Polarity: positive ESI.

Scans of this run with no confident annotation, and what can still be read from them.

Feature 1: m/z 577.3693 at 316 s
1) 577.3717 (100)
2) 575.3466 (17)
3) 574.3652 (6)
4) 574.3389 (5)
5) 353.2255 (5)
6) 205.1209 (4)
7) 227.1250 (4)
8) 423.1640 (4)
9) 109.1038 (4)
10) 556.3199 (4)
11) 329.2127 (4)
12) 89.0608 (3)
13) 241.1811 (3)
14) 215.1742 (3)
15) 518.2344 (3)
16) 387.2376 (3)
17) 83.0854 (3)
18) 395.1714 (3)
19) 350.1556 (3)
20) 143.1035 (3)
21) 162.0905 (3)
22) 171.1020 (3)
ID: Small ions: 171.1020 C9H15O3+, 83.0854 C6H11+.

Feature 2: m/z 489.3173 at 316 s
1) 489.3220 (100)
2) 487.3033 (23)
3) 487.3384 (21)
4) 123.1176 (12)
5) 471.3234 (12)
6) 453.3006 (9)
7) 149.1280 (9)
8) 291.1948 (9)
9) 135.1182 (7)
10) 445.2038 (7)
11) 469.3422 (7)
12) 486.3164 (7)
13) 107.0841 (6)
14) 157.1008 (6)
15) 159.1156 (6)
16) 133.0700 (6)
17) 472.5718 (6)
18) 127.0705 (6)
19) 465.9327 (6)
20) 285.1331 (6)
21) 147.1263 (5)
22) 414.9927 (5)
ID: Small ions: 157.1008 C12H13+, 149.1280 C6H17N2O2+.

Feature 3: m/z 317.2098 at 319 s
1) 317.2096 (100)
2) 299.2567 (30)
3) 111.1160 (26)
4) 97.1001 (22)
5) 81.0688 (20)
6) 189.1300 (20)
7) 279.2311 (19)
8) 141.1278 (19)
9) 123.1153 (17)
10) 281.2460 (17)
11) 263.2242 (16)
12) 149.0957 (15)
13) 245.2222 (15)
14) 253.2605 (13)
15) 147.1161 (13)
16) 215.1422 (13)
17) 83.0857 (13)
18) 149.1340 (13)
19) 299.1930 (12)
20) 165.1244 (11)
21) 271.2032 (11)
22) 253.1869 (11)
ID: Ion formula C20H29O3+; adduct and structure open. A better scan would help confirm this.

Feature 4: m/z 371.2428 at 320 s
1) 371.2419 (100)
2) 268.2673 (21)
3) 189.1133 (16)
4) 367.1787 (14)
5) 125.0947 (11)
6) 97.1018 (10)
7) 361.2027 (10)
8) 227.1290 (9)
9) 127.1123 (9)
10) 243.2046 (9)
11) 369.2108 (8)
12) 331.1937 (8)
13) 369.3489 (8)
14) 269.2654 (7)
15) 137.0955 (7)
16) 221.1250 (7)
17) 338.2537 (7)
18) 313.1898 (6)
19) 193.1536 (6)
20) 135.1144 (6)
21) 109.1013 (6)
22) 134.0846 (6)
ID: Tentative composition C20H35O6+. A better scan would help confirm this.

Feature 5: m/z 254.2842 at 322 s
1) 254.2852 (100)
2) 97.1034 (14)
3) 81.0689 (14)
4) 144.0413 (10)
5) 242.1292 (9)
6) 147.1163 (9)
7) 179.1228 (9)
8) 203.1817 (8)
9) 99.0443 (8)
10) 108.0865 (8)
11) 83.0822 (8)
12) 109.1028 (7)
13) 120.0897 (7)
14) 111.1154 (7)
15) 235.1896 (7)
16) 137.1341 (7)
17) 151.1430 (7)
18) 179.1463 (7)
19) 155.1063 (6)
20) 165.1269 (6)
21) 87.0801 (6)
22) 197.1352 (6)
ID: Tentative composition C17H36N+.

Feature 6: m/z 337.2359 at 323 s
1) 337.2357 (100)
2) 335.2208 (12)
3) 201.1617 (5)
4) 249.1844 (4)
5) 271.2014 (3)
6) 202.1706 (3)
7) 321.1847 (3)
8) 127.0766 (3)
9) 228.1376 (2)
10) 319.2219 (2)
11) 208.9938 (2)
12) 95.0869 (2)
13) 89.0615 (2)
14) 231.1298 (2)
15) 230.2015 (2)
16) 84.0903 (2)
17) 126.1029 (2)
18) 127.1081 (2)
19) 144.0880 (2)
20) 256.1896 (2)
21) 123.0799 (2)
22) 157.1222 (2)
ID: Small ions: 157.1222 C9H17O2+.

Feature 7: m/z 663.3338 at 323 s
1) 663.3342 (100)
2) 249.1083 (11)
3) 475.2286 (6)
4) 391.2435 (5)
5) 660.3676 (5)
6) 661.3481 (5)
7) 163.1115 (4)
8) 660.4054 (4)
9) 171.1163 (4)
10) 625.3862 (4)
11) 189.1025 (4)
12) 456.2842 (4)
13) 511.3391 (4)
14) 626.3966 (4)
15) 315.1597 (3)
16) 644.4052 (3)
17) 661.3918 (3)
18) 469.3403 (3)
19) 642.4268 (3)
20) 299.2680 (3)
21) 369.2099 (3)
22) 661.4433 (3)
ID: Tentative composition C33H52NaO12+. A better scan would help confirm this.

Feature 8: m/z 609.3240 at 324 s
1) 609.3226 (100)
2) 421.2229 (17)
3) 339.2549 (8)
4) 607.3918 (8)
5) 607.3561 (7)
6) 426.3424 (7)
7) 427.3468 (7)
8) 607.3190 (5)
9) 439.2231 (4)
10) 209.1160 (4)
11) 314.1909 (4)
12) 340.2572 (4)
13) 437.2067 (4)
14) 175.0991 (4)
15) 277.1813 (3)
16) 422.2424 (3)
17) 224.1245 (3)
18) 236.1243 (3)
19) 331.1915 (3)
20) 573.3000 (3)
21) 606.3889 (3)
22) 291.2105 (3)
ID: Tentative composition C30H50NaO11+. Another ion of the same compound would help confirm this.
